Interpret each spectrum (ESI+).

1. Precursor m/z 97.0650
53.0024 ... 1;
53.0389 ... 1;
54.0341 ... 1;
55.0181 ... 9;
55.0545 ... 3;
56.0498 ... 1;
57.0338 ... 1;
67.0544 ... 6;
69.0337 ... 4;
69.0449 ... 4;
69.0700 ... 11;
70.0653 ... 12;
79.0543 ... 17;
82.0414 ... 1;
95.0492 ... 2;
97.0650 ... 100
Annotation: Mass differences fit H2O to 79.0543, CO to 69.0700, CH2O to 67.0544, C3H6 to 55.0181. Small ions: 79.0543 C6H7+, 69.0700 C5H9+, 55.0181 C3H3O+. No confident formula. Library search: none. Retention time: 9.6 min.

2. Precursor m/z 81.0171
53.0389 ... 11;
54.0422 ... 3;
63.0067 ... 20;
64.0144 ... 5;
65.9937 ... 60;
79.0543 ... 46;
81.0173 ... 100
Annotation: Mass differences fit H2O to 63.0067. No confident formula. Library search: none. Retention time: 9.6 min.

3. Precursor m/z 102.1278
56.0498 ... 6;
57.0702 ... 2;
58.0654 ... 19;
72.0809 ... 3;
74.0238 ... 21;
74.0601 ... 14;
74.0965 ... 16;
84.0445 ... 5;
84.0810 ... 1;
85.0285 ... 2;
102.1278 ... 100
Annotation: Mass differences fit C2H4 to 74.0965, C2H7N to 57.0702. C6H16N+; most likely C6H15N as [M+H]+. No structure assigned. Retention time: 9.6 min.

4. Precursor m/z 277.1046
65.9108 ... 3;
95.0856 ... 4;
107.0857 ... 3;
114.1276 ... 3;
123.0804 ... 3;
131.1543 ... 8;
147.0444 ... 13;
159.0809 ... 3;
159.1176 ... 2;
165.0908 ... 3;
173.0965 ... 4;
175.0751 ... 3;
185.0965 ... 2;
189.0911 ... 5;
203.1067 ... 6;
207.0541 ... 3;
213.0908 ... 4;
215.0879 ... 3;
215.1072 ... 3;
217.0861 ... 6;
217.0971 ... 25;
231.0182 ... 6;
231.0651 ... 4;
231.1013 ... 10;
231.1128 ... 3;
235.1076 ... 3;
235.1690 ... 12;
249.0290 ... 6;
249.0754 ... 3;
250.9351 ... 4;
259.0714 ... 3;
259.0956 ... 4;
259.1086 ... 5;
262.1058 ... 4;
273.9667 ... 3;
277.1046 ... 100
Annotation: Ion formula probably C10H22KO6+. Another ion of the same compound would help confirm this. Retention time: 9.6 min.

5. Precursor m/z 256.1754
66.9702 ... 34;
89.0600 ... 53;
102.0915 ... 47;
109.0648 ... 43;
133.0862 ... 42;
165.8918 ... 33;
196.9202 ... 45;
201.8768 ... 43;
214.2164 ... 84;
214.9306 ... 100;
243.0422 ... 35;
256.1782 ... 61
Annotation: The ion is C10H26NO6+. This scan alone may not settle the call. Retention time: 9.7 min.

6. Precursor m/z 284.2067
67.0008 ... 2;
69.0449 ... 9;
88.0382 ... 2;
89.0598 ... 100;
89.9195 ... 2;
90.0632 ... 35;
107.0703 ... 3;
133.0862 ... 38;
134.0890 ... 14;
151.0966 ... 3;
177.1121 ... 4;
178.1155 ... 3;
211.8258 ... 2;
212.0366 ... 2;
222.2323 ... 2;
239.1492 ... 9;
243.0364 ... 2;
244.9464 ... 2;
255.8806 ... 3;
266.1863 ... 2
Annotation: Ion formula probably C12H30NO6+. This spectrum alone may not be enough to confirm it. Estimated probability 0.68. Retention time: 9.7 min.

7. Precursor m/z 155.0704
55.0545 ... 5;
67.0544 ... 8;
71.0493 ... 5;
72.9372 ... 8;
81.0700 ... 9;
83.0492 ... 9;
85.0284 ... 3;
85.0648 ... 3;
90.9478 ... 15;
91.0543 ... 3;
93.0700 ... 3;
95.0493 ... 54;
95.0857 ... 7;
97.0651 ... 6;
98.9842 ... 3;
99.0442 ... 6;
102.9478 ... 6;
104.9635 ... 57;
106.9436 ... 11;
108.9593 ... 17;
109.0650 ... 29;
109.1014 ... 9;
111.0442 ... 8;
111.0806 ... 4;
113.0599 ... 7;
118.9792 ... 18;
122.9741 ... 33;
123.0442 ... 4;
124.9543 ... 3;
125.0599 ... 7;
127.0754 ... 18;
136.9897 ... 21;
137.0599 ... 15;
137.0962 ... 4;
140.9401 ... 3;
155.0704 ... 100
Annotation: Mass differences fit H2O to 137.0599, CO to 127.0754, CH2O2 to 109.0650, C2H4O2 to 95.0493. The ion is C8H11O3+. May be an in-source fragment. Retention time: 9.7 min.

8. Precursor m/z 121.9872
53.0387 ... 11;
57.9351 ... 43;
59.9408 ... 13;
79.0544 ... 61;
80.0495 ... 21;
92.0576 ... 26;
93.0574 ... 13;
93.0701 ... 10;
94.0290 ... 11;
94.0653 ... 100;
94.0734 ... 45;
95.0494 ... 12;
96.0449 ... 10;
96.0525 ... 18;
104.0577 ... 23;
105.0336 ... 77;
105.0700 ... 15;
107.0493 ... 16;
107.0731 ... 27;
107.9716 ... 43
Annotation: No confident formula. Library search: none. Retention time: 9.7 min.

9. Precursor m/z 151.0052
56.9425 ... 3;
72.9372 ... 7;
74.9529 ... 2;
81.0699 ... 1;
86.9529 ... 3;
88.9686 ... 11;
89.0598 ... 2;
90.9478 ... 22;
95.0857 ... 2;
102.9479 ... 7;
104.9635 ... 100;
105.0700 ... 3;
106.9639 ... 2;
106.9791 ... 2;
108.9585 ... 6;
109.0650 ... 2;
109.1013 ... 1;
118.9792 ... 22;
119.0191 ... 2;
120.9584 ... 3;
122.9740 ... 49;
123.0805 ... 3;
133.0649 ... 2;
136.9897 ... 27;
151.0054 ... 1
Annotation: Likely inorganic or metal-containing ion. Estimated probability 0.80. Retention time: 9.7 min.

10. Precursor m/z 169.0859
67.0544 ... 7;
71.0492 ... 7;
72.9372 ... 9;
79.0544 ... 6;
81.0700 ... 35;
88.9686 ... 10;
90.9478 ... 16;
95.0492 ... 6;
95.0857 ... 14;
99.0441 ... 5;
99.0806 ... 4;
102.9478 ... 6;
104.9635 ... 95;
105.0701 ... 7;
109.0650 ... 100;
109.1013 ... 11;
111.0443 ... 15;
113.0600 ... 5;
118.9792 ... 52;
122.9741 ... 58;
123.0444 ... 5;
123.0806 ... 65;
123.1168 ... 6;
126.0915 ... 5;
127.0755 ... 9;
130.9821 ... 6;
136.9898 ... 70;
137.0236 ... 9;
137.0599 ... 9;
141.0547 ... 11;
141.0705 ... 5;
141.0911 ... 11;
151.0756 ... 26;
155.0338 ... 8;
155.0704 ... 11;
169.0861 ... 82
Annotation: Mass differences fit H2O to 151.0756, CH2O2 to 123.0806, C2H4O2 to 109.0650, C2H2O3 to 95.0857. C9H13O3+; most likely C9H12O3 as [M+H]+. No structure assigned. Retention time: 9.7 min.

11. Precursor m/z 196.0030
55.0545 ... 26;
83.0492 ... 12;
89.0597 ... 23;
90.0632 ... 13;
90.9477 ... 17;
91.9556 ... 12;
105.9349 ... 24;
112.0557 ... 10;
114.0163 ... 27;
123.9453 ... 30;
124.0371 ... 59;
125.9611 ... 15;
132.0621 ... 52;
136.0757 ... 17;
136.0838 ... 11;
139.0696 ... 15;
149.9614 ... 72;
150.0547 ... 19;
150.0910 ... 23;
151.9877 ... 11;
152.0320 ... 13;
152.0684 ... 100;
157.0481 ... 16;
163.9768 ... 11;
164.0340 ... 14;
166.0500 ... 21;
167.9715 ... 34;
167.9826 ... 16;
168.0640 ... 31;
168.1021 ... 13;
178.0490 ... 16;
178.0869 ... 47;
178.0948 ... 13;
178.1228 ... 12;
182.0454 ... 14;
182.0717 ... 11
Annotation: Probably not a sample metabolite as such: iron adduct ion, FeC4H12O5+. This scan alone may not settle the call. Estimated probability 0.95. Retention time: 9.8 min.

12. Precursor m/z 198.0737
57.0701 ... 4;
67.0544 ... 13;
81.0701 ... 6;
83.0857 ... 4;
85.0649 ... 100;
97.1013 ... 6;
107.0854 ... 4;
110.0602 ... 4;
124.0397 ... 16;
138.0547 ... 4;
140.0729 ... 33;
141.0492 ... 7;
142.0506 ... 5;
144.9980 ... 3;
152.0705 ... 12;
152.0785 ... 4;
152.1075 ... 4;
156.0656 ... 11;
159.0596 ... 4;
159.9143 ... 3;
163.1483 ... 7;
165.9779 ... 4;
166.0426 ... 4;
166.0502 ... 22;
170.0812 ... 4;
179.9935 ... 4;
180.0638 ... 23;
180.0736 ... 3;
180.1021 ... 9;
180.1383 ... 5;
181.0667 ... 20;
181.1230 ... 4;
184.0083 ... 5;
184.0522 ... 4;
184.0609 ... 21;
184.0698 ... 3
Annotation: Mass differences fit H2O to 180.0638. Ion formula probably C7H13NNaO4+. Estimated probability 0.63. Retention time: 9.8 min.

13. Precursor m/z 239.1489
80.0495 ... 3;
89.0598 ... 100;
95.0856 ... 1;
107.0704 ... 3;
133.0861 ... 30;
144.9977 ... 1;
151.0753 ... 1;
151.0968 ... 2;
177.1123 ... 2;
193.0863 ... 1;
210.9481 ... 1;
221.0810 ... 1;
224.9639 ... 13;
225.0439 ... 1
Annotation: Likely pentaethylene glycol, OCCOCCOCCOCCOCCO (C10H22O6, [M+H]+). Likely class: Organooxygen compounds. Estimated probability 0.88. Retention time: 9.8 min.
Structure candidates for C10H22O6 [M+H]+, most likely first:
  0.88 pentaethylene glycol, OCCOCCOCCOCCOCCO
  0.12 not listed

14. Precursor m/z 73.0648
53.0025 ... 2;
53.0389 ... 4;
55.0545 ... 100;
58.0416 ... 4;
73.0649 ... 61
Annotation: Mass differences fit H2O to 55.0545. C4H9O+; most likely C4H8O as [M+H]+. No structure assigned. Likely class: Organooxygen compounds. Estimated probability 0.95. Retention time: 9.8 min.
Structure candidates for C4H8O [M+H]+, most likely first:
  0.47 Butanone, CCC(C)=O
  0.11 2-methylpropanal, CC(C)C=O
  0.42 not listed

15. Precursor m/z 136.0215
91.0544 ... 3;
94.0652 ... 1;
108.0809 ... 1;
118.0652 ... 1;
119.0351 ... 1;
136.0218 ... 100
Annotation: Ion formula probably C7H6NS+. Retention time: 9.8 min.

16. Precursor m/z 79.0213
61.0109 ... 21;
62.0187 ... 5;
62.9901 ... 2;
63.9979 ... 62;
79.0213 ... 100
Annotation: Mass differences fit H2O to 61.0109. Dimethyl sulfoxide, C[S+](C)[O-]; C2H6OS, [M+H]+. No standard was run. Estimated probability 0.90. Retention time: 9.8 min.
Structure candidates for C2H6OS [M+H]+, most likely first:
  0.90 Dimethyl sulfoxide, C[S+](C)[O-]
  0.10 not listed

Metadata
Mass spectrometer: Q Exactive HF
Sample: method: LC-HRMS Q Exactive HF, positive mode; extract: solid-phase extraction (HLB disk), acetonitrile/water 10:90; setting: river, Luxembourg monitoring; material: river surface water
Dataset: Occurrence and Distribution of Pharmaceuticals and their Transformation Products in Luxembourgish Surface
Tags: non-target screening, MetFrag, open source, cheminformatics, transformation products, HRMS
